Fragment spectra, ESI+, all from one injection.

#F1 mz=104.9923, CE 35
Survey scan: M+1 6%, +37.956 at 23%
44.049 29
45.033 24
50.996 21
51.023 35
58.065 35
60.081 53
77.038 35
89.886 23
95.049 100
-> Unknown. Retention 11.8 min.

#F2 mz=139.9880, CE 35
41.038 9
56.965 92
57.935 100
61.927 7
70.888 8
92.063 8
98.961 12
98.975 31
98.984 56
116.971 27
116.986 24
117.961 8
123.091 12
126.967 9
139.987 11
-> Likely inorganic or metal-containing ion. The spectrum may be mixed. Retention 11.8 min.

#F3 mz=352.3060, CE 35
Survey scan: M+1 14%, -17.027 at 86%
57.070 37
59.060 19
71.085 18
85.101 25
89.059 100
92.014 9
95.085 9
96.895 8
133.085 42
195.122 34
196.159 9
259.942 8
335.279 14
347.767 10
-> Tentatively 2-[2-[2-(2-decoxyethoxy)ethoxy]ethoxy]ethanol, CCCCCCCCCCOCCOCCOCCOCCO or a related isomer (C18H38O5, [M+NH4]+). Class: Organooxygen compounds. Retention 11.8 min.
Peaks: 57.070: C4H9+; 71.085: C5H11+; 85.101: C6H13+; 95.085: C7H11+; 195.122: C8H19O5+; 335.279: C18H39O5+ (NH3 lost)
Structure candidates for C18H38O5 [M+NH4]+, most likely first: 2-[2-[2-(2-decoxyethoxy)ethoxy]ethoxy]ethanol, CCCCCCCCCCOCCOCCOCCOCCO, p=56%; 2-[2-[2-[2-(8-methylnonoxy)ethoxy]ethoxy]ethoxy]ethanol, CC(C)CCCCCCCOCCOCCOCCOCCO, p=8%; none of these, p=36%

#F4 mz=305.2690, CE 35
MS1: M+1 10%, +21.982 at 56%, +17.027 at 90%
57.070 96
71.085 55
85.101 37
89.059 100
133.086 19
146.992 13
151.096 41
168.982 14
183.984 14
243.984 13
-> Tentatively 2-[2-(2-undecoxyethoxy)ethoxy]ethanol, CCCCCCCCCCCOCCOCCOCCO or a related isomer (C17H36O4, [M+H]+). Class: Organooxygen compounds. Retention 11.8 min.
Peaks: 57.070: C4H9+; 71.085: C5H11+; 85.101: C6H13+; 151.096: C6H15O4+
Structure candidates for C17H36O4 [M+H]+, most likely first: 2-[2-(2-undecoxyethoxy)ethoxy]ethanol, CCCCCCCCCCCOCCOCCOCCO, p=40%; 2-[2-[2-(2-methyldecoxy)ethoxy]ethoxy]ethanol, CCCCCCCCC(C)COCCOCCOCCO, p=4%; none of these, p=56%

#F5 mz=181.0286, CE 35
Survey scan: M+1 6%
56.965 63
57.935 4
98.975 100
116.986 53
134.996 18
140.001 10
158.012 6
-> Likely inorganic or metal-containing ion. Retention 11.8 min.

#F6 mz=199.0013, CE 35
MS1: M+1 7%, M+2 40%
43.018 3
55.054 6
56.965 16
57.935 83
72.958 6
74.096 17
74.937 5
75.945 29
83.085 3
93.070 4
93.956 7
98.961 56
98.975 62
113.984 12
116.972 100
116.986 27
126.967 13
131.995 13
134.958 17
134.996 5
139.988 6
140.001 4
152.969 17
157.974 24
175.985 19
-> Likely inorganic or metal-containing ion. Retention 11.8 min.

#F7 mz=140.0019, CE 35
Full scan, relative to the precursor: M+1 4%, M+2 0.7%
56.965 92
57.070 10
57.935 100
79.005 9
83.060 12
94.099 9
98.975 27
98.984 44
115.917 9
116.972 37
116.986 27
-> Likely inorganic or metal-containing ion. Retention 11.9 min.

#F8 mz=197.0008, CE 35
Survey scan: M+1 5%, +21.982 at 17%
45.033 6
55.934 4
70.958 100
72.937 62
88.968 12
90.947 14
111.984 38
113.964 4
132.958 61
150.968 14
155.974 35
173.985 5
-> Likely inorganic or metal-containing ion. Retention 11.9 min.

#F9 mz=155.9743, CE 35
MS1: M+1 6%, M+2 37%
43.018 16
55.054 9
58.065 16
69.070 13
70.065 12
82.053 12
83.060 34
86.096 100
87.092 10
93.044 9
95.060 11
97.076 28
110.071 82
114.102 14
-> Unassigned. Retention 11.9 min.

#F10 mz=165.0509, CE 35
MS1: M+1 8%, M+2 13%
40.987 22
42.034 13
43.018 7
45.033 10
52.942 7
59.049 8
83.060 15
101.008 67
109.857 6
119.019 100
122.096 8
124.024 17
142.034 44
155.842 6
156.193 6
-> Reads as magnesium adduct ion (MgC6H9N2O2+). Retention 11.9 min.

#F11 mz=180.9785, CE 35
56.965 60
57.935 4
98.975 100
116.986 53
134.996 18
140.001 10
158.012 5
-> Likely inorganic or metal-containing ion. The spectrum may be mixed. Retention 11.9 min.

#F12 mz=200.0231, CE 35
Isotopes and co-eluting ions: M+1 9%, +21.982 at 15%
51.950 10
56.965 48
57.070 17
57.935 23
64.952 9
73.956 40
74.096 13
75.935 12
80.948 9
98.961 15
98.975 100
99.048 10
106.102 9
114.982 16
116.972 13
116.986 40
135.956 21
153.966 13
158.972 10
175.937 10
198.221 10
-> Likely inorganic or metal-containing ion. Retention 11.9 min.

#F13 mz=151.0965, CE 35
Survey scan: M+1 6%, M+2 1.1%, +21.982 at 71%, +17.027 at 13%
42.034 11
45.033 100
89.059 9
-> Likely Triethylene glycol, OCCOCCOCCO (C6H14O4, [M+H]+). Class: Organooxygen compounds. Retention 11.9 min.
Peaks: 45.033: C2H5O+; 89.059: C4H9O2+ from *CCOCCO
Structure candidates for C6H14O4 [M+H]+, most likely first: Triethylene glycol, OCCOCCOCCO, p=77%; none of these, p=23%

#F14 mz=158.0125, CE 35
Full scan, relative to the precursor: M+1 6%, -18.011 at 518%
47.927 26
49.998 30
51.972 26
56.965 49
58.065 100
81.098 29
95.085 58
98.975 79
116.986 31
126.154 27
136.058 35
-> Likely inorganic or metal-containing ion. This scan alone may not settle the call. Retention 11.9 min.

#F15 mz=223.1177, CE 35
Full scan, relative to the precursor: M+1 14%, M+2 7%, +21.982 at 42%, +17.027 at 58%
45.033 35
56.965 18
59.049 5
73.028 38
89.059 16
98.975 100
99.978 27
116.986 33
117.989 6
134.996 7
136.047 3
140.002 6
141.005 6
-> Best ion formula, uncertain: C9H19O6+. Much of the strong signal is not assigned to this ion. Retention 11.9 min.

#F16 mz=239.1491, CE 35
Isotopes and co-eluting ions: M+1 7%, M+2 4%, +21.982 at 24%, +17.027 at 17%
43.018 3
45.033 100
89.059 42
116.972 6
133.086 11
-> [M+H]+ of C10H22O6; probably pentaethylene glycol, OCCOCCOCCOCCOCCO or a near isomer. Class: Organooxygen compounds. Retention 11.9 min.
Peaks: 45.033: C2H5O+; 89.059: C4H9O2+; 133.086: C6H13O3+
Structure candidates for C10H22O6 [M+H]+, most likely first: pentaethylene glycol, OCCOCCOCCOCCOCCO, p=49%; none of these, p=51%

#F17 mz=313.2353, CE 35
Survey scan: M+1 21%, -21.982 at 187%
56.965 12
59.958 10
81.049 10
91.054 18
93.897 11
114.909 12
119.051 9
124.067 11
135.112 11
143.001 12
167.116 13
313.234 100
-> The ion is C16H34NaO4+. Another ion of the same compound would help confirm this. Retention 11.9 min.

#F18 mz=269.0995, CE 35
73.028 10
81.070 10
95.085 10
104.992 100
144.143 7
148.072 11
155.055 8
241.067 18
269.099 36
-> The ion is C17H17OS+. This scan alone may not settle the call. Much of the strong signal is not assigned to this ion. The spectrum may be mixed. Retention 11.9 min.

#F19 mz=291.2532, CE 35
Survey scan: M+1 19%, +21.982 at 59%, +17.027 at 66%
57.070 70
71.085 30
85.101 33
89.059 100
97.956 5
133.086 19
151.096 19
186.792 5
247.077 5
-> [M+H]+ of C16H34O4; probably 2-[2-(2-decoxyethoxy)ethoxy]ethanol, CCCCCCCCCCOCCOCCOCCO or a near isomer. Class: Organooxygen compounds. Retention 11.9 min.
Peaks: 57.070: C4H9+; 71.085: C5H11+; 85.101: C6H13+; 151.096: C6H15O4+
Structure candidates for C16H34O4 [M+H]+, most likely first: 2-[2-(2-decoxyethoxy)ethoxy]ethanol, CCCCCCCCCCOCCOCCOCCO, p=73%; none of these, p=27%

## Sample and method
Species: Homo sapiens
Acquired on: Thermo Orbitrap Fusion Lumos Tribrid
Run details: method: HILIC positive; treatment: CD19 CAR T cell therapy; time: day 28 after CAR T infusion; clinical group: leukemia, long-term responder to CD19 CAR T therapy; material: bone marrow serum; sample source: Bone marrow serum
Study: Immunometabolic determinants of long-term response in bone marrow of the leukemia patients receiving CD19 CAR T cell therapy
